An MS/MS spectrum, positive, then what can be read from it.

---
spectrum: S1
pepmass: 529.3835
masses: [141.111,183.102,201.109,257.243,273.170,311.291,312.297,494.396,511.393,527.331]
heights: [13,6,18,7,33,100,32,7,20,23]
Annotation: Tentative composition C28H58KO6+. Another ion of the same compound would help confirm this. Observed at 8.6 min.
Annotated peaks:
m/z 183.102 C10H15O3+
m/z 201.109 C10H17O4+
m/z 311.291 C20H39O2+

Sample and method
Species: Homo sapiens
Mass spectrometer: maXis
Study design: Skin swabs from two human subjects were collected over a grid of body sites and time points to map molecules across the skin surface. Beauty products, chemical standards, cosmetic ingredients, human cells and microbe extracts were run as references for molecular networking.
Sample: material: skin swab
Project: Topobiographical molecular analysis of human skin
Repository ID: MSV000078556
